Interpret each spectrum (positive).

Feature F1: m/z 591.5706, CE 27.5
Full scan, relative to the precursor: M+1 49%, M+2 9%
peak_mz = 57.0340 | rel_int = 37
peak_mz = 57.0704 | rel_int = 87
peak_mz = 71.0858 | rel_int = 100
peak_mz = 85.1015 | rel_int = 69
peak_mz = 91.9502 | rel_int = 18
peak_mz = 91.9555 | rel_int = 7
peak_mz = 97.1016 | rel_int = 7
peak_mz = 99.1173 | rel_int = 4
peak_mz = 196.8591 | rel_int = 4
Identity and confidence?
Formula candidates: C39H75O3+ (score 0.82, explains 81%). Low-mass fragments fit 97.1016 C7H13+, 85.1015 C6H13+, 71.0858 C5H11+, 57.0704 C4H9+, 57.0340 C3H5O+. Elutes at 14.9 min.

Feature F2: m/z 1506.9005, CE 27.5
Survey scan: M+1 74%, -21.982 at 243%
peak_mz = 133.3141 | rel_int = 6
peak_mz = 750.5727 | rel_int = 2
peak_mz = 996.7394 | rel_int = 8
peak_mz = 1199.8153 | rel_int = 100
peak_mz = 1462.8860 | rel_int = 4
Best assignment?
Likely formula C73H133N3O27 ([M+Na]+, ion C73H133N3NaO27+). This scan alone may not settle the call. Estimated probability 0.74. Elutes at 15.0 min.
Ranked candidates for C73H133N3O27 [M+Na]+: CCCCCCCCCCCCCC=CC(O)C(COC1OC(CO)C(OC2OC(CO)C(OC3OC(CO)C(O)C(O)C3NC(C)=O)C(OC3(C(=O)O)CC(O)C(NC(=O)CO)C(C(O)C(O)CO)O3)C2O)C(O)C1O)NC(=O)CCCCCCCCCCCCCCCCCCCCCCC (0.15) | not listed (0.85)

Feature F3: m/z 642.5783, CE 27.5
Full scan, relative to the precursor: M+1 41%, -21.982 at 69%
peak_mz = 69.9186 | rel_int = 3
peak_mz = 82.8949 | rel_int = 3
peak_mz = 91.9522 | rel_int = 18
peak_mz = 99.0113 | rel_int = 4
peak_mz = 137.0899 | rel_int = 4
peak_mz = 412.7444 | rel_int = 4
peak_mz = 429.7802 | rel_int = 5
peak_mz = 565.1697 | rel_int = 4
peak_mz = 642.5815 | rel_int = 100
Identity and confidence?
Likely inorganic or metal-containing ion. Estimated probability 0.65. Elutes at 15.0 min.

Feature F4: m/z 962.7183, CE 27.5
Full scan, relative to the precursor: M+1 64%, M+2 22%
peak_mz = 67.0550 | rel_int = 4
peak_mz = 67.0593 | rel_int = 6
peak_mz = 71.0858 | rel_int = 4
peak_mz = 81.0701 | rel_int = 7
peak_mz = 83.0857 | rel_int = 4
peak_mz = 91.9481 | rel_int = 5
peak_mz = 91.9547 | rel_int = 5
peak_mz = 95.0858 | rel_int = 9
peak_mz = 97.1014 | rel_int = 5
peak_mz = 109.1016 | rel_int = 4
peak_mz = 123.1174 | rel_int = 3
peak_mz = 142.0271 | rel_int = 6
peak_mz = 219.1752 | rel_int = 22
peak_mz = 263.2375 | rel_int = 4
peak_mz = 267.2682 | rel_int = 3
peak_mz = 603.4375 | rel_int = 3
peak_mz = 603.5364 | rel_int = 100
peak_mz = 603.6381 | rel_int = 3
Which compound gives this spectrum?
Low-mass fragments fit 97.1014 C7H13+, 95.0858 C7H11+, 81.0701 C6H9+. Elutes at 14.9 min.

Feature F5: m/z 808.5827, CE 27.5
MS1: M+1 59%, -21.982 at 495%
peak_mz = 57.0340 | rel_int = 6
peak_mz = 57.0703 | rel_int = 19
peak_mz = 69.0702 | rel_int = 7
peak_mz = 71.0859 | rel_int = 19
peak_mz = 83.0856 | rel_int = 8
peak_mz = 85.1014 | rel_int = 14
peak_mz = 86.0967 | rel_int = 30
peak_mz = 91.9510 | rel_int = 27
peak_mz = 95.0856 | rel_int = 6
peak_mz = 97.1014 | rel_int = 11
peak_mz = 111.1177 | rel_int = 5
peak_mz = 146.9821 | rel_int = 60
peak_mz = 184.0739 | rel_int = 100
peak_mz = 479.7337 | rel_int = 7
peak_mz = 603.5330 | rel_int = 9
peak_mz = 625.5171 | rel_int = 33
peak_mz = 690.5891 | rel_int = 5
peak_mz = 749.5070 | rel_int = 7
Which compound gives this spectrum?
Tentative composition C44H84NNaO8P+. This scan alone may not settle the call. Estimated probability 0.87. Elutes at 15.0 min.

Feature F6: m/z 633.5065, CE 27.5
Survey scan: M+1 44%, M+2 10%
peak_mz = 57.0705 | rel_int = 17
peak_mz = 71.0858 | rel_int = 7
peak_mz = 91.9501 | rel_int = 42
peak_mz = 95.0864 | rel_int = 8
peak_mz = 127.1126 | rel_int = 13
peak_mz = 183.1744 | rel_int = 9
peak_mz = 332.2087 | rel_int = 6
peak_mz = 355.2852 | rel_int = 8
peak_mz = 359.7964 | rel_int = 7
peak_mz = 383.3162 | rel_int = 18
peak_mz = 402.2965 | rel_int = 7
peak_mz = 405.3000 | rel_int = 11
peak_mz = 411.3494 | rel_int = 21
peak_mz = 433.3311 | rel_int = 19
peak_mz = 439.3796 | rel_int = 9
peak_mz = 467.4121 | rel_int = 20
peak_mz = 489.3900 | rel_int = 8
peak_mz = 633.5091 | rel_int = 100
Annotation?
Tentative composition C37H70NaO6+. Estimated probability 0.72. Elutes at 15.1 min.

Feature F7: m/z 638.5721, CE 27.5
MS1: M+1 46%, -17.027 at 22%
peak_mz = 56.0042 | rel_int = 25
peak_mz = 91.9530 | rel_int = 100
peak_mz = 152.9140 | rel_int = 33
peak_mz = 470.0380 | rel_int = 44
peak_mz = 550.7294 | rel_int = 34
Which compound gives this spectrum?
Likely inorganic or metal-containing ion. Estimated probability 0.65. Elutes at 15.1 min.

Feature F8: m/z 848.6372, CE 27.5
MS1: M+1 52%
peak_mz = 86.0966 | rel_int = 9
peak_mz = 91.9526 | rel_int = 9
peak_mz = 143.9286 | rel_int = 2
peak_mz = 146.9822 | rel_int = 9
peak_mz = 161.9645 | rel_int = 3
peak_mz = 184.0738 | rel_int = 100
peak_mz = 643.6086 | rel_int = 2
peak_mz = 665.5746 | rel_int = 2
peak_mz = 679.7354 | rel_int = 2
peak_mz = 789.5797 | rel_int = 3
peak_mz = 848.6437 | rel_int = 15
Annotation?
Tentative composition C48H90NNaO7P+. What was isolated is the M+2 isotope of that ion. Estimated probability 0.69. Elutes at 15.2 min.

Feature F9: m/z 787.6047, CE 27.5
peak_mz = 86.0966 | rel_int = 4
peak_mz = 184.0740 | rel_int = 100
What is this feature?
The ion is C44H85NO8P+. Likely class: Glycerophospholipids. What was isolated is the M+1 isotope of that ion. Estimated probability 0.97. The spectrum may be mixed. Elutes at 15.0 min.

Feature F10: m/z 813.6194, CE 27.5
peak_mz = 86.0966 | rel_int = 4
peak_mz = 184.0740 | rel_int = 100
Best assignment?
Probably PC 38:3, C46H86NO8P, as [M+H]+. What was isolated is the M+1 isotope of that ion. Estimated probability 0.72. The spectrum may be mixed. Elutes at 15.2 min.

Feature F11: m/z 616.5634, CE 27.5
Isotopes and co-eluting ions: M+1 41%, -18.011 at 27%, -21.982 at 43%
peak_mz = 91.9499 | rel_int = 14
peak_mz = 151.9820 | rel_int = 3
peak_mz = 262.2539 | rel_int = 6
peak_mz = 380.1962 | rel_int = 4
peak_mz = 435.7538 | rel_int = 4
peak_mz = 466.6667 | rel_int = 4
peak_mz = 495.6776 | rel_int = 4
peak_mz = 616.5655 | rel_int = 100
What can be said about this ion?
Likely inorganic or metal-containing ion. Estimated probability 0.65. Elutes at 15.2 min.

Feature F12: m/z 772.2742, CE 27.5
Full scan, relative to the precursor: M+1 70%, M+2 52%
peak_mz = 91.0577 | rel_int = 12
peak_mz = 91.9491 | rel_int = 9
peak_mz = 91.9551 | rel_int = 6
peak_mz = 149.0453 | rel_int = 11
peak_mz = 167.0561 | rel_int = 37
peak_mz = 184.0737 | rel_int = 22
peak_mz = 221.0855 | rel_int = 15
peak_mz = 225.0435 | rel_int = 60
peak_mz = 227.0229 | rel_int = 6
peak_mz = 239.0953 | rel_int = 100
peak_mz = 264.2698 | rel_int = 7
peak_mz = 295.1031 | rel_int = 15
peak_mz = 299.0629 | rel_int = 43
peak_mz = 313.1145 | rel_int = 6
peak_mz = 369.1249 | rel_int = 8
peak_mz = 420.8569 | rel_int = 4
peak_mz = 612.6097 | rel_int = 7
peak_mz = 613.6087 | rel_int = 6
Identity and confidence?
Likely siloxane background ion. Estimated probability 0.95. Elutes at 15.1 min.

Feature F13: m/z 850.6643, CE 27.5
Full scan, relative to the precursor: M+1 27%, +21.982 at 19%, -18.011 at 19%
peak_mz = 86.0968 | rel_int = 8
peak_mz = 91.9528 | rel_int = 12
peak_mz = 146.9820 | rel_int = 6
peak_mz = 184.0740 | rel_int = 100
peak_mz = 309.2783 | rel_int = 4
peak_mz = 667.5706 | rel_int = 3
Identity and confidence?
Probably PC O-42:5, C50H92NO7P, as [M+H]+. Estimated probability 0.86. Elutes at 15.0 min.

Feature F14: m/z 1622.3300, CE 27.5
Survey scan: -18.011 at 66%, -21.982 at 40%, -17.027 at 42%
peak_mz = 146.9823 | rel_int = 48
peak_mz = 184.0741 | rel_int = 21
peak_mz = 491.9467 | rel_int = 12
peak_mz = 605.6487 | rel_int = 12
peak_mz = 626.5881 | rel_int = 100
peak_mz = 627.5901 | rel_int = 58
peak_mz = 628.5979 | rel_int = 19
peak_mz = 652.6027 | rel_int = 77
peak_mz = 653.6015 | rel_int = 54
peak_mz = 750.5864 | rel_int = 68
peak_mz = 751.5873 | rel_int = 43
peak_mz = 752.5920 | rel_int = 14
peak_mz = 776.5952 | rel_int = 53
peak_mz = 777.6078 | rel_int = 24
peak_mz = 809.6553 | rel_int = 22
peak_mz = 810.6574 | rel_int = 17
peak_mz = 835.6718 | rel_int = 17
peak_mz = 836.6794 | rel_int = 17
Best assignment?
Tentative composition C94H183N4O12P2+. Another ion of the same compound would help confirm this. Much of the strong signal is not assigned to this ion. Elutes at 15.1 min.

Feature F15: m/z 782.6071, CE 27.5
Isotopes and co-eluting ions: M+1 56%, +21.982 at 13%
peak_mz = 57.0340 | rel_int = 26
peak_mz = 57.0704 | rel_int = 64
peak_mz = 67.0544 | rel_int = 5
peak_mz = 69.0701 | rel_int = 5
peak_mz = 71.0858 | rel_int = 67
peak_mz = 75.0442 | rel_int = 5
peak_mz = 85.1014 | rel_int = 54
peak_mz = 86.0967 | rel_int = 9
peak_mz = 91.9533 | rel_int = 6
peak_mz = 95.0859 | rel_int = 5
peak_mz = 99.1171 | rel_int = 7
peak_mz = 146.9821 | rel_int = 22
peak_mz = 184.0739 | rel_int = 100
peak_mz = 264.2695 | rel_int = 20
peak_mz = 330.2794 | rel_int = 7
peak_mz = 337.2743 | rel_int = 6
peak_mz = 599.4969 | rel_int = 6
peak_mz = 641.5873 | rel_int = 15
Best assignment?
Mass differences fit C2H8NO4P to 641.5873. Low-mass fragments fit 99.1171 C7H15+, 95.0859 C7H11+, 86.0967 C5H12N+, 85.1014 C6H13+, 75.0442 C3H7O2+, 71.0858 C5H11+, 57.0704 C4H9+, 57.0340 C3H5O+. Elutes at 15.1 min.

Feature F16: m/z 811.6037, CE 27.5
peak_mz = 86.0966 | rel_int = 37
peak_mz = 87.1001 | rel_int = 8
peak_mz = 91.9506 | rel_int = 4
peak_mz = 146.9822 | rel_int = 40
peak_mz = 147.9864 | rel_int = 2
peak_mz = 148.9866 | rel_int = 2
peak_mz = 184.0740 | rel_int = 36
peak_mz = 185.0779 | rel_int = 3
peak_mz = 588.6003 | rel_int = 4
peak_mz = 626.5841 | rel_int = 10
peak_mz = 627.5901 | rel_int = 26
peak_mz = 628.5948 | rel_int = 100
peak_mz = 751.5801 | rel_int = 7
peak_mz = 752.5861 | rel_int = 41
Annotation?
Probably PC 38:4, C46H84NO8P, as [M+H]+. What was isolated is the M+1 isotope of that ion. Estimated probability 0.81. The spectrum may be mixed. Elutes at 15.0 min.

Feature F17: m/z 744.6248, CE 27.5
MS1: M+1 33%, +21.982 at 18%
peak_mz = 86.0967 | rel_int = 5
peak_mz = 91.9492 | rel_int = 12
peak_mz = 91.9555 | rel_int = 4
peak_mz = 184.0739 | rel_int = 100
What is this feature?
Tentatively the lipid PC O-35:0 (C43H88NO7P, [M+H-H2O]+). Estimated probability 0.55. Elutes at 15.2 min.

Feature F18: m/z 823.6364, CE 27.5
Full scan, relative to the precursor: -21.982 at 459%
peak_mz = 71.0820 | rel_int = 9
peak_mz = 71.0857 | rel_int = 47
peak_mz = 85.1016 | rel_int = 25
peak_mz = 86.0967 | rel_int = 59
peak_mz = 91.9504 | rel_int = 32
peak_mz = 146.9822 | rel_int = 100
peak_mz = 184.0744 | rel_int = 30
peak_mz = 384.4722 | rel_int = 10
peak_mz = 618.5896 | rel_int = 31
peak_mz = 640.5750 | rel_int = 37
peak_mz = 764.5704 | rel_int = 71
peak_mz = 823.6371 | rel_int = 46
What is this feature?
Tentatively the lipid PC O-38:2 (C46H90NO7P, [M+Na]+). What was isolated is the M+1 isotope of that ion. Estimated probability 0.61. Elutes at 15.1 min.

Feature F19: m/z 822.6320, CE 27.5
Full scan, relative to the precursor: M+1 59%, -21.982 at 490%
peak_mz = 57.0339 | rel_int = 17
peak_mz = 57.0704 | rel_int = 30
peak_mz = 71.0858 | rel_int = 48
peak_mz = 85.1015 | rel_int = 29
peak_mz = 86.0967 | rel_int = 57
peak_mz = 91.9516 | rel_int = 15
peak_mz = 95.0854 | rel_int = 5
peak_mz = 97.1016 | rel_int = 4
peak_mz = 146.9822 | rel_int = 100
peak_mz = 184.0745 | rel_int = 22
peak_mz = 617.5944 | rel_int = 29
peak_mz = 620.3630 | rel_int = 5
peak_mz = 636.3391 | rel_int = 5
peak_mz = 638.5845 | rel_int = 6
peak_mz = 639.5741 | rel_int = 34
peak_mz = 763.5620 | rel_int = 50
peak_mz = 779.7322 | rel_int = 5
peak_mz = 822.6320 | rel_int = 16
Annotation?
Tentatively the lipid PC O-38:2 (C46H90NO7P, [M+Na]+). Estimated probability 0.65. Elutes at 15.1 min.

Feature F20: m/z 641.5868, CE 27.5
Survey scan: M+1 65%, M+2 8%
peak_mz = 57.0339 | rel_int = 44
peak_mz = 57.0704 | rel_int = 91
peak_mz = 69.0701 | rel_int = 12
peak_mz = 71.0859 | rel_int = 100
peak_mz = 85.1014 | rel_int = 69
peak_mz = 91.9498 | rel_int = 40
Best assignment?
Formula candidates: C43H77O3+ (score 0.82, explains 86%). Top candidate: [M+H]+ of C43H76O3. Low-mass fragments fit 85.1014 C6H13+, 71.0859 C5H11+, 69.0701 C5H9+, 57.0704 C4H9+, 57.0339 C3H5O+. Elutes at 15.1 min.

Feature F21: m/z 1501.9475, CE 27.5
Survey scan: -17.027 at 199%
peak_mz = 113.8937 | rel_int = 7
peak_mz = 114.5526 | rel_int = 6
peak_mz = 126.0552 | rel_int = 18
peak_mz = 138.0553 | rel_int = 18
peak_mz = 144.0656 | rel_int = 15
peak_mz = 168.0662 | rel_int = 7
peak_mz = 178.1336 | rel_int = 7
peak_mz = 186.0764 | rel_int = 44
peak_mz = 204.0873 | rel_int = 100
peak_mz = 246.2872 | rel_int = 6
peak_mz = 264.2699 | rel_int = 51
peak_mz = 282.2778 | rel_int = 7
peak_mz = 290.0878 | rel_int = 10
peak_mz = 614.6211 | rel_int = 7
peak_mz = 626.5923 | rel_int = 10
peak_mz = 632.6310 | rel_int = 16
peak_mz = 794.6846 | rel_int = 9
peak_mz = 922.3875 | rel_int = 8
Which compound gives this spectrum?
Tentative composition C73H137N4O27+. Another ion of the same compound would help confirm this. Estimated probability 0.80. Elutes at 15.1 min.

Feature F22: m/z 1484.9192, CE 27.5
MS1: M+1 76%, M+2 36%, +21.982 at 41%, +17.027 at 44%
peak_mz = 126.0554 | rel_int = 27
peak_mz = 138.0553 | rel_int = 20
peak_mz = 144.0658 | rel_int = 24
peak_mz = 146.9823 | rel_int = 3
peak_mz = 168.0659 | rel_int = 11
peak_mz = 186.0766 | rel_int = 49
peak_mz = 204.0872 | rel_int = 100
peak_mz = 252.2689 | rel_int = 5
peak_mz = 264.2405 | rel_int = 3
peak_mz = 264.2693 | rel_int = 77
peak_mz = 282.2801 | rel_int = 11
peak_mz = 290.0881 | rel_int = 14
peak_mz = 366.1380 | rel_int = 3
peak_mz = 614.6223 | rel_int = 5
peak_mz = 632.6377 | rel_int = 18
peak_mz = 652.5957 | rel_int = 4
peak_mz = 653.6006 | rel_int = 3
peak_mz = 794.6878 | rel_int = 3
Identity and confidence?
Tentatively CCCCCCCCCCCCCC=CC(O)C(COC1OC(CO)C(OC2OC(CO)C(OC3OC(CO)C(O)C(O)C3NC(C)=O)C(OC3(C(=O)O)CC(O)C(NC(=O)CO)C(C(O)C(O)CO)O3)C2O)C(O)C1O)NC(=O)CCCCCCCCCCCCCCCCCCCCCCC or a related isomer (C73H133N3O27, [M+H]+). Likely class: Sphingolipids. Estimated probability 0.56. Elutes at 15.0 min.
Ranked candidates for C73H133N3O27 [M+H]+: CCCCCCCCCCCCCC=CC(O)C(COC1OC(CO)C(OC2OC(CO)C(OC3OC(CO)C(O)C(O)C3NC(C)=O)C(OC3(C(=O)O)CC(O)C(NC(=O)CO)C(C(O)C(O)CO)O3)C2O)C(O)C1O)NC(=O)CCCCCCCCCCCCCCCCCCCCCCC (0.56) | not listed (0.44)

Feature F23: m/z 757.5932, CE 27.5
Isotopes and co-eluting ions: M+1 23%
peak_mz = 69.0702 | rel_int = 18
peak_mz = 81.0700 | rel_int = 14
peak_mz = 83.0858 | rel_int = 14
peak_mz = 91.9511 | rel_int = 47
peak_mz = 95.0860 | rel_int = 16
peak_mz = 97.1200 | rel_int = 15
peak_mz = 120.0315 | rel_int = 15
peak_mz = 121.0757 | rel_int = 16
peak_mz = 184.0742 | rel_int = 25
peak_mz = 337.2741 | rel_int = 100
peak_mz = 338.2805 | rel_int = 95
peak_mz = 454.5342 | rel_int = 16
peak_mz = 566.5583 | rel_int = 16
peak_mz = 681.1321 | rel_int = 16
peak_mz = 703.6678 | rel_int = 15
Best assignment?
Tentative composition C43H83NO7P+. What was isolated is the M+1 isotope of that ion. Estimated probability 0.56. Elutes at 15.2 min.

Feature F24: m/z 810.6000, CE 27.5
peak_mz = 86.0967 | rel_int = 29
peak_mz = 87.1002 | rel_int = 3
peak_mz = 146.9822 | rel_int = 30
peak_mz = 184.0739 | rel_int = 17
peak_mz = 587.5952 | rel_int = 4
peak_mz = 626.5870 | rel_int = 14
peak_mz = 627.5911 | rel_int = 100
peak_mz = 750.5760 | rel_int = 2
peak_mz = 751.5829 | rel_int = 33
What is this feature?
Probably PC 36:1, C44H86NO8P, as [M+Na]+. Another ion of the same compound would help confirm this. Estimated probability 0.87. The spectrum may be mixed. Elutes at 15.0 min.

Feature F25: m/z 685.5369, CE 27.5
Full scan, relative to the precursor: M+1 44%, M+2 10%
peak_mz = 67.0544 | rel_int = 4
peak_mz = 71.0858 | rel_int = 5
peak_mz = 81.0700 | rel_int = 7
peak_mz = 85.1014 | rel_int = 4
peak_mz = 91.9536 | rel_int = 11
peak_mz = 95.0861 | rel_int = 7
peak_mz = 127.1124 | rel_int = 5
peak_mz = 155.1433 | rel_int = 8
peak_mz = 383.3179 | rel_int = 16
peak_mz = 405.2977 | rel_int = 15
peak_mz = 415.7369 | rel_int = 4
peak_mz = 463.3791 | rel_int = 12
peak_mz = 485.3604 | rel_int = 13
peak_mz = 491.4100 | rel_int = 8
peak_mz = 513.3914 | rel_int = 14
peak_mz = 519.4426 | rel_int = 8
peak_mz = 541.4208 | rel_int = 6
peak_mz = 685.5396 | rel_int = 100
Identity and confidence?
Tentative composition C41H74NaO6+. Elutes at 15.2 min.

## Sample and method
Organism or sample type: Mus musculus
Instrument: Thermo Q Exactive Orbitrap
Run details: medium: linoleic acid-enriched diet; material: blood plasma; treatment: vehicle; sample source: Plasma; diet: LA; chromatography: Reversed phase; Thermo Acclaim C30 (150 x 2.1mm,3um)
Project: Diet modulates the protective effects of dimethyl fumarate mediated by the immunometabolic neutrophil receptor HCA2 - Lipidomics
